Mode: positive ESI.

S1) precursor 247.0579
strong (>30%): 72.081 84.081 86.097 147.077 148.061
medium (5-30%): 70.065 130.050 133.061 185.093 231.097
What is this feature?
Low-mass fragments fit 86.097 C5H12N+, 84.081 C5H10N+, 72.081 C4H10N+. Commonly read as 86.097 (leucine or isoleucine immonium), 84.081 (lysine or pipecolate immonium), though other structures fit. Formula: undetermined. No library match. Observed at 17 s.

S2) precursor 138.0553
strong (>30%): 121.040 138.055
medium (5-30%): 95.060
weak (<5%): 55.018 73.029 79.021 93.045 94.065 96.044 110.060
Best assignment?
Main product ions: 73.029 C3H5O2+, 55.018 C3H3O+. Ion formula probably C7H8NO2+. Observed at 17 s.

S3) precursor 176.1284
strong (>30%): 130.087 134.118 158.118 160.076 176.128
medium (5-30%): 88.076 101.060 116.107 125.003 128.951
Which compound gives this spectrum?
Losses from the precursor: H2O to 158.118, C2H2O to 134.118, C2H6O to 130.087, C2H4O2 to 116.107. Fragment formulas: 158.118 C8H16NO2+, 134.118 C6H16NO2+, 130.087 C6H12NO2+, 116.107 C6H14NO+, 101.060 C5H9O2+, 88.076 C4H10NO+. Ion C8H18NO3+, likely [M+H]+ of C8H17NO3; structure open. (p = 0.90). Observed at 28 s.
Ranked candidates for C8H17NO3 [M+H]+: N,N-bis(3-hydroxypropyl)acetamide, CC(=O)N(CCCO)CCCO (31%); something else (69%)

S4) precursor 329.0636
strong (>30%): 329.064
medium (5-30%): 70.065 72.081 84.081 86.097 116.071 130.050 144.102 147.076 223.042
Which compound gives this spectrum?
Low-mass fragments fit 147.076 C5H11N2O3+, 72.081 C4H10N+, 70.065 C4H8N+. Commonly read as 70.065 (proline immonium), though other structures fit. Formula: undetermined. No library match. Observed at 24 s.

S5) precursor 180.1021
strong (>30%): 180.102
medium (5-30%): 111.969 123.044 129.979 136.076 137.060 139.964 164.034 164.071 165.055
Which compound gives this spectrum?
Fragment formulas: 137.060 C8H9O2+, 136.076 C8H10NO+. Ion C10H14NO2+, likely [M+H]+ of C10H13NO2; structure open. Observed at 28 s.

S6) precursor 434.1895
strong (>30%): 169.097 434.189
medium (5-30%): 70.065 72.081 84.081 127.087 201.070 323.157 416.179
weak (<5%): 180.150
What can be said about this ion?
Losses from the precursor: H2O to 416.179. Peaks explained: 323.157 C12H27N4O2S2+, 169.097 C8H13N2O2+, 127.087 C6H11N2O+, 72.081 C4H10N+. Ion formula probably C17H32N5O4S2+. (p = 0.64). Observed at 25 s.

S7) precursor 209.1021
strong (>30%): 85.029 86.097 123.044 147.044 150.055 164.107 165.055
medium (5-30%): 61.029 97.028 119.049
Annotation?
Low-mass fragments fit 86.097 C5H12N+, 61.029 C2H5O2+. Commonly read as 86.097 (leucine or isoleucine immonium), though other structures fit. Formula: undetermined. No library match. Observed at 21 s.

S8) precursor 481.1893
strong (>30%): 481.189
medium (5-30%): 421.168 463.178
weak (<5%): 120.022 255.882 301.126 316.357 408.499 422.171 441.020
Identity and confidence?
Losses from the precursor: H2O to 463.178, C2H4O2 to 421.168, C6H12O6 to 301.126. Ion formula probably C18H34NaO13+. A better scan would help confirm this. Observed at 29 s.

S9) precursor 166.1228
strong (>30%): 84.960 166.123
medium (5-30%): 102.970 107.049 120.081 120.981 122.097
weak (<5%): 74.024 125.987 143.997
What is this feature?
Losses from the precursor: C2H6O to 120.081, C3H9N to 107.049. Ion formula probably C10H16NO+. The call may need more than this one scan. Some main peaks are unassigned, so the spectrum may be mixed. Observed at 27 s.

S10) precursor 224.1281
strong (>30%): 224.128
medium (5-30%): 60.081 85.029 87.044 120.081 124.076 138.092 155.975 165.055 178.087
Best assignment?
Losses from the precursor: C2H6O to 178.087, C3H9N to 165.055. Low-mass fragments fit 138.092 C8H12NO+, 87.044 C4H7O2+, 60.081 C3H10N+. Tentative formulas, best first: C12H18NO3+ 0.60. The first would be C12H17NO3 as [M+H]+. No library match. Observed at 24 s.

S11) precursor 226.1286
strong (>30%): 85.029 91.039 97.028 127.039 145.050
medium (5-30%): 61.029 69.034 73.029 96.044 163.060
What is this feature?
Peaks explained: 145.050 C6H9O4+, 127.039 C6H7O3+, 97.028 C5H5O2+, 91.039 C3H7O3+, 85.029 C4H5O2+, 61.029 C2H5O2+. [M+NH4]+ of C8H16O6; a weak lead is Eleutheroside C, CCOC1OC(CO)C(O)C(O)C1O or something close to it. Class: Organooxygen compounds. (p = 0.56). Observed at 20 s.
Ranked candidates for C8H16O6 [M+NH4]+: Eleutheroside C, CCOC1OC(CO)C(O)C(O)C1O (56%); something else (44%)

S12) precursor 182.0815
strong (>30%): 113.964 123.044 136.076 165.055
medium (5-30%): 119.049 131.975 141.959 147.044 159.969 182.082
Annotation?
Losses from the precursor: NH3 to 165.055, H2O + NH3 to 147.044, CH2O2 to 136.076. Assigned ions: 165.055 C9H9O3+, 136.076 C8H10NO+, 123.044 C7H7O2+, 119.049 C8H7O+. [M+H]+ of C9H11NO3; best candidate, uncertain: Tyrosine, NC(Cc1ccc(O)cc1)C(=O)O. (p = 0.67). Observed at 17 s.
Ranked candidates for C9H11NO3 [M+H]+: Tyrosine, NC(Cc1ccc(O)cc1)C(=O)O (67%); something else (33%)

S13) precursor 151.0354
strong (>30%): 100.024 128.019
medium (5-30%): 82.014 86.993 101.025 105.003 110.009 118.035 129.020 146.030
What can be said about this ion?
Probably not a sample metabolite as such: magnesium adduct ion, MgC5H7N2O2+. (p = 0.79). Observed at 15 s.

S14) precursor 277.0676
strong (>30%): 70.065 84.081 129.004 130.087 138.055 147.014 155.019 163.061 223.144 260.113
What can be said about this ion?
Low-mass fragments fit 70.065 C4H8N+. Commonly read as 70.065 (proline immonium), though other structures fit. Tentative formulas, best first: C10H17N2O3S2+ 0.27. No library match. Observed at 19 s.

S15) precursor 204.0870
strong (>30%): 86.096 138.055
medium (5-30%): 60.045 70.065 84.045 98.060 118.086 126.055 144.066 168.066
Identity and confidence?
Losses from the precursor: 2 H2O to 168.066, C2H4O2 to 144.066, C3H2O3 to 118.086. Main product ions: 138.055 C7H8NO2+, 126.055 C6H8NO2+, 86.096 C5H12N+. Likely N-acetylglucosamine, CC(=O)NC1C(O)OC(CO)C(O)C1O or a close isomer (C8H15NO6, [M+H-H2O]+). Class: Organooxygen compounds. (p = 0.73). Observed at 21 s.
Ranked candidates for C8H15NO6 [M+H-H2O]+: N-acetylglucosamine, CC(=O)NC1C(O)OC(CO)C(O)C1O (42%); N-Acetyl-D-Mannosamine, CC(=O)NC(C=O)C(O)C(O)C(O)CO (5%); CC(=O)NC1C(O)C(O)OC(CO)C1O (4%); something else (49%)

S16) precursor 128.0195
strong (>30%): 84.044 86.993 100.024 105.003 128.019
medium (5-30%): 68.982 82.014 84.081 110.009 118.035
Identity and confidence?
Probably not a sample metabolite as such: magnesium adduct ion, MgC3H6NO3+. (p = 0.73). Observed at 14 s.

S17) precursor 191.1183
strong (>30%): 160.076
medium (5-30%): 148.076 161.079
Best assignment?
Losses from the precursor: CH5N to 160.076. Main product ions: 160.076 C10H10NO+, 148.076 C9H10NO+. Likely N-Methylserotonin, CNCCc1c[nH]c2ccc(O)cc12 (C11H14N2O, [M+H]+). Class: Indoles and derivatives. (p = 0.78). Observed at 29 s.
Ranked candidates for C11H14N2O [M+H]+: N-Methylserotonin, CNCCc1c[nH]c2ccc(O)cc12 (78%); something else (22%)

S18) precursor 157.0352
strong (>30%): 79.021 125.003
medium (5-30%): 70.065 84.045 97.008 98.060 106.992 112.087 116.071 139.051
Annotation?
The ion at 79.021 would be the monomer if this is a proton-bound dimer. Low-mass fragments fit 84.045 C4H6NO+. Formula: undetermined. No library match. Observed at 20 s.

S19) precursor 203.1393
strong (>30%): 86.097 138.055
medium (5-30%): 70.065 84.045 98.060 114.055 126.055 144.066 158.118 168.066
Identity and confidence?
Losses from the precursor: C3H9N to 144.066. Main product ions: 144.066 C6H10NO3+, 126.055 C6H8NO2+, 86.097 C5H12N+. Ion C9H19N2O3+, likely [M+H]+ of C9H18N2O3; structure open. Class: Carboxylic acids and derivatives. (p = 0.88). Observed at 23 s.

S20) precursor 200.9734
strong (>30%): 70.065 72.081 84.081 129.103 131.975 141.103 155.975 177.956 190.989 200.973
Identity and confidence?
Likely inorganic or metal-containing ion. A better scan would help confirm this. (p = 0.67). Observed at 13 s.

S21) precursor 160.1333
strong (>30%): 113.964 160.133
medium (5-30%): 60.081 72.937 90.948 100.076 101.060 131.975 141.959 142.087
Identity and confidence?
Losses from the precursor: C3H9N to 101.060. Fragments: 101.060 C5H9O2+, 100.076 C5H10NO+, 60.081 C3H10N+. Ion formula C8H18NO2+; adduct and structure open. Observed at 28 s.

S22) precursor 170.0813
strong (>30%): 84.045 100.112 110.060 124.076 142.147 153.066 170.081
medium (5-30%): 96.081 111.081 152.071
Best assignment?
Losses from the precursor: H2O to 152.071, CH2O2 to 124.076, C2H4O2 to 110.060, C2H2O3 to 96.081. Fragments: 152.071 C8H10NO2+, 124.076 C7H10NO+, 111.081 C7H11O+, 110.060 C6H8NO+, 96.081 C6H10N+, 84.045 C4H6NO+. Ion formula C8H12NO3+; adduct and structure open. Observed at 23 s.

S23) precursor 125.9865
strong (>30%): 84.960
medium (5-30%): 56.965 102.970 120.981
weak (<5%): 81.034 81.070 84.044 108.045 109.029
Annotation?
Probably not a sample metabolite as such: calcium adduct ion, CaC3H4NO2+. (p = 0.65). Observed at 27 s.

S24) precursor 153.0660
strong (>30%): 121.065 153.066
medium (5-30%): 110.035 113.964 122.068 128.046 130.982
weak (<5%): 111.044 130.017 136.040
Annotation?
Peaks explained: 136.040 C7H6NO2+, 111.044 C6H7O2+. Ion formula C7H9N2O2+; adduct and structure open. Observed at 24 s.

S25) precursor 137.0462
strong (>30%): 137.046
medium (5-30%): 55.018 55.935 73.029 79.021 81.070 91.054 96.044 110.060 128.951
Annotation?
Ion C5H5N4O+, likely [M+H]+ of C5H4N4O; structure open. Observed at 25 s.

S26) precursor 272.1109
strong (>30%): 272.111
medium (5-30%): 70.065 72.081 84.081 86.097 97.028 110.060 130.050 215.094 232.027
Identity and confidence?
Ion formula probably C10H19NNaO6+. Another ion of the same compound would help confirm this. (p = 0.89). Observed at 23 s.

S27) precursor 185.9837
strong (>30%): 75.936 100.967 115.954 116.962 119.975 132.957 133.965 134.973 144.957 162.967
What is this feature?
Likely inorganic or metal-containing ion. (p = 0.80). Observed at 14 s.

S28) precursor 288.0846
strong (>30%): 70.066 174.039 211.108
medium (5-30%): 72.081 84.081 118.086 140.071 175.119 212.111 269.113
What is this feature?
Low-mass fragments fit 140.071 C7H10NO2+, 72.081 C4H10N+, 70.066 C4H8N+. Commonly read as 70.066 (proline immonium), though other structures fit. Formula: undetermined. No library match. Observed at 24 s.

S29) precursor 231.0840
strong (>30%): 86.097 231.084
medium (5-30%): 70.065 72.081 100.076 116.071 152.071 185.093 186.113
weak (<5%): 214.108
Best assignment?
Low-mass fragments fit 100.076 C5H10NO+, 72.081 C4H10N+, 70.065 C4H8N+. Formula: undetermined. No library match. Observed at 20 s.

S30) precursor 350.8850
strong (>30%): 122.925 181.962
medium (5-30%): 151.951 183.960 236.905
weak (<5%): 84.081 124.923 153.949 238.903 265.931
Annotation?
Likely inorganic or metal-containing ion. (p = 0.80). Observed at 13 s.

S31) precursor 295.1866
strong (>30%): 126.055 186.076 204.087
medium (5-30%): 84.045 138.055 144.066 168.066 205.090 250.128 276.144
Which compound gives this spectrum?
Losses from the precursor: C2H7N to 250.128. Main product ions: 250.128 C10H20NO6+, 144.066 C6H10NO3+, 138.055 C7H8NO2+, 126.055 C6H8NO2+, 84.045 C4H6NO+. Ion C12H27N2O6+, likely [M+NH4]+ of C12H23NO6; structure open. Some main peaks are unassigned, so the spectrum may be mixed. Observed at 27 s.

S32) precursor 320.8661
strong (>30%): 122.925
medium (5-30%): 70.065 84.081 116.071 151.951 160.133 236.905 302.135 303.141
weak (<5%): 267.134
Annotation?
Likely inorganic or metal-containing ion. A better scan would help confirm this. (p = 0.78). Observed at 15 s.

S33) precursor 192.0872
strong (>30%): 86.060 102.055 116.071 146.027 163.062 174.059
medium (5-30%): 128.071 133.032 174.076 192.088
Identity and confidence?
Losses from the precursor: H2O to 174.076, CH2O2 + H2O to 128.071. Assigned ions: 102.055 C4H8NO2+, 86.060 C4H8NO+. Ion formula probably C7H14NO5+. (p = 0.84). Observed at 19 s.

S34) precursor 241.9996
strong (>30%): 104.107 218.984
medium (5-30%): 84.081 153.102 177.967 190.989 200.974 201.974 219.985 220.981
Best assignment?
Formula: undetermined. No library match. Observed at 14 s.

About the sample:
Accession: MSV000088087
